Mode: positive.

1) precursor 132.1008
51.021[132]
58.065[999] C3H8N+ (loss of C3H6O2)
59.070[232]
65.037[150]
78.037[164]
Interpretation: The ion is C6H14NO2+. A better scan would help confirm this. Confidence 0.98. RT = 20 s.
Possible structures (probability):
  26% Alanine betaine, CC(C(=O)[O-])[N+](C)(C)C as [M+H]+
  5% (2-methoxy-2-oxoethyl)-trimethylazanium, COC(=O)C[N+](C)(C)C as [M]+
  4% Beta-alanine betaine, C[N+](C)(C)CCC(=O)[O-] as [M+H]+
  3% (3-hydroxy-2-oxopropyl)-trimethylazanium, C[N+](C)(C)CC(=O)CO as [M]+
  62% other

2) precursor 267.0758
110.044[119]
125.069[45]
176.056[510]
203.079[999] C9H12N2NaO2+ (loss of CH4OS)
204.081[246]
252.050[49]
267.076[783] precursor
Interpretation: Best ion formula, uncertain: C10H16N2NaO3S+. Confidence 0.70. RT = 24 s.
Possible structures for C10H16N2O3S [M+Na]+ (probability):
  41% Cyclo(L-Pro-OMet), C[S+]([O-])CCC1NC(=O)C2CCCN2C1=O
  59% other

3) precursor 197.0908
56.048[37]
68.050[124] C4H6N+
74.057[27]
84.043[234] C4H6NO+
86.059[73] C4H8NO+
115.022[77]
123.055[167] C6H7N2O+ (loss of C3H6O2)
124.072[27]
127.094[70]
130.057[103]
141.066[473] C6H9N2O2+ (loss of C3H4O)
142.068[124]
151.056[20]
151.081[50]
153.061[45]
169.094[48]
170.064[32]
197.090[999] precursor
Interpretation: Ion C9H13N2O3+, likely [M+H]+ of C9H12N2O3; structure open. A better scan would help confirm this. Confidence 0.80. RT = 24 s

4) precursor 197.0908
55.017[333] C3H3O+
57.052[99]
58.068[74]
68.048[809] C4H6N+
70.065[999] C4H8N+
71.046[111]
81.044[69] C4H5N2+
81.958[51]
84.049[111]
85.072[195]
86.003[181]
86.060[134] C4H8NO+
95.067[71]
107.058[122]
123.060[132]
134.892[181]
149.032[178]
169.090[116]
Interpretation: Best ion formula, uncertain: C9H13N2O3+. Confidence 0.64. RT = 24 s

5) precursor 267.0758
177.054[8]
178.069[23] C10H12NS+ (loss of H4NNaO3)
203.080[195] C9H12N2NaO2+ (loss of CH4OS)
204.085[36]
205.102[11]
267.079[999] precursor
Interpretation: Best ion formula, uncertain: C10H16N2NaO3S+. A better scan would help confirm this. Confidence 0.69. RT = 25 s.
Possible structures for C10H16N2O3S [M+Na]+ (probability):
  26% Cyclo(L-Pro-OMet), C[S+]([O-])CCC1NC(=O)C2CCCN2C1=O
  74% other

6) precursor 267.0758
85.977[38]
121.023[81]
176.060[247]
177.057[112] C7H13O3S+ (loss of C3H3N2Na)
182.081[44] C9H12NO3+ (loss of CH4NNaS)
203.080[999] C9H12N2NaO2+ (loss of CH4OS)
204.073[124]
205.092[64]
267.076[155] precursor
Interpretation: Best ion formula, uncertain: C10H16N2NaO3S+. A better scan would help confirm this. Confidence 0.69. RT = 25 s.
Possible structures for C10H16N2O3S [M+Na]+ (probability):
  26% Cyclo(L-Pro-OMet), C[S+]([O-])CCC1NC(=O)C2CCCN2C1=O
  74% other

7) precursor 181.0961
55.020[47]
55.056[112] C4H7+
56.049[255] C3H6N+
70.065[999] C4H8N+
71.067[105]
81.050[37]
82.067[68]
84.044[78] C4H6NO+ (loss of C5H7NO)
98.060[130] C5H8NO+ (loss of C4H5NO)
125.071[227] C6H9N2O+ (loss of C3H4O)
126.084[37]
Interpretation: Best ion formula, uncertain: C9H13N2O2+. Confidence 0.66. RT = 25 s

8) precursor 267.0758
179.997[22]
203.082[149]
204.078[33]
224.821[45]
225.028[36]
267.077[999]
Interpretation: Best ion formula, uncertain: C10H16N2NaO3S+. A better scan would help confirm this. RT = 26 s

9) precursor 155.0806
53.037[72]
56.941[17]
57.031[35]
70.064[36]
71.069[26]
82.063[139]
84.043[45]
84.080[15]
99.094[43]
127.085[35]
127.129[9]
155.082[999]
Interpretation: The ion is C7H11N2O2+. RT = 27 s

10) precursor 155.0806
54.031[306]
55.053[707] C4H7+
56.012[351] C2H2NO+ (loss of C5H9NO)
56.941[242]
57.020[417]
58.028[359] C2H4NO+ (loss of C5H7NO)
58.066[430] C3H8N+ (loss of C4H3NO2)
68.052[145]
70.065[999] C4H8N+ (loss of C3H3NO2)
82.065[870] C5H8N+ (loss of C2H3NO2)
85.036[266]
94.065[71] C6H8N+ (loss of CH3NO2)
108.980[88]
Interpretation: Likely Cyclo-prolylglycine, O=C1NCC(=O)N2CCCC12 or a close isomer (C7H10N2O2, [M+H]+). Likely class: Carboxylic acids and derivatives. Confidence 0.85. RT = 27 s.
Possible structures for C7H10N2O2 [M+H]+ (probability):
  85% Cyclo-prolylglycine, O=C1NCC(=O)N2CCCC12
  6% 3-prop-2-enylpiperazine-2,5-dione, C=CCC1NC(=O)CNC1=O
  9% other

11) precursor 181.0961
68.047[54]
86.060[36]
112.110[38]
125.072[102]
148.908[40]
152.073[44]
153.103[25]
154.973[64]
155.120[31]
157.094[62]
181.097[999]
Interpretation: The ion is C9H13N2O2+. A better scan would help confirm this. RT = 27 s

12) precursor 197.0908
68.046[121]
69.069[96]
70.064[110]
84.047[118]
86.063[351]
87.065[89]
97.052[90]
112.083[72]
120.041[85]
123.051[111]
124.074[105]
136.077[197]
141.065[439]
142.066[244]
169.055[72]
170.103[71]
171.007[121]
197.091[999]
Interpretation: The ion is C9H13N2O3+. A better scan would help confirm this. RT = 28 s

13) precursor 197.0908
54.939[79]
58.066[573] C3H8N+
68.050[999] C4H6N+
70.063[93] C4H8N+
71.036[220]
72.934[120]
78.035[183] C5H4N+
86.061[904] C4H8NO+
90.900[161]
96.047[74]
97.039[184] C4H5N2O+
97.075[180] C5H9N2+
99.960[253]
114.055[53] C5H8NO2+ (loss of C4H5NO)
122.081[365]
141.069[290]
Interpretation: Best ion formula, uncertain: C9H13N2O3+. Confidence 0.81. RT = 28 s

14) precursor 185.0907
68.048[53] C4H6N+
84.084[23]
86.061[94]
94.067[22]
111.090[32] C6H11N2+ (loss of C2H2O3)
114.056[35] C5H8NO2+ (loss of C3H5NO)
126.948[19]
130.084[38] C6H12NO2+ (loss of C2HNO)
131.004[7]
140.028[6]
144.860[14]
157.098[50] C7H13N2O2+ (loss of CO)
169.094[20]
185.091[999] precursor
Interpretation: Ion C8H13N2O3+, likely [M+H]+ of C8H12N2O3; structure open. Likely class: Carboxylic acids and derivatives. Confidence 0.81. RT = 28 s.
Possible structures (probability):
  17% S,R,R-cyclo(Ala, OHPro), CC1N=C(O)C2CC(O)CN2C1=O as [M+H]+
  4% Hydroxyprolyl-Alanine, CC(NC(=O)C1CC(O)CN1)C(=O)O as [M+H-H2O]+
  3% 2-cyanoethyl (2S)-4-hydroxypyrrolidine-2-carboxylate, N#CCCOC(=O)C1CC(O)CN1 as [M+H]+
  76% other

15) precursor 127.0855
51.023[140] C4H3+ (loss of C2H8N2O)
53.040[207] C4H5+ (loss of C2H6N2O)
54.034[999] C3H4N+ (loss of C3H7NO)
55.042[352]
55.052[380] C4H7+ (loss of C2H4N2O)
56.052[63]
58.028[287] C2H4NO+ (loss of C4H7N)
67.040[110]
68.050[52] C4H6N+ (loss of C2H5NO)
69.043[92]
70.064[730] C4H8N+ (loss of C2H3NO)
72.937[49]
77.038[735]
80.052[74]
81.056[116]
82.064[403] C5H8N+ (loss of CH3NO)
83.074[140]
103.053[140]
Interpretation: Ion C6H11N2O+, likely [M+H]+ of C6H10N2O; structure open. A better scan would help confirm this. Confidence 0.79. RT = 30 s

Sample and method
Organism: Antarctic bacteria
MS platform: Agilent QTOF
Preparation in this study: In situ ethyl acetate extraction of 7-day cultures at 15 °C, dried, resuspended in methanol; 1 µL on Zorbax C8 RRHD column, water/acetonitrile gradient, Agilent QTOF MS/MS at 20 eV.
This injection: treatment: sodium nitroprusside (SNP)
Title: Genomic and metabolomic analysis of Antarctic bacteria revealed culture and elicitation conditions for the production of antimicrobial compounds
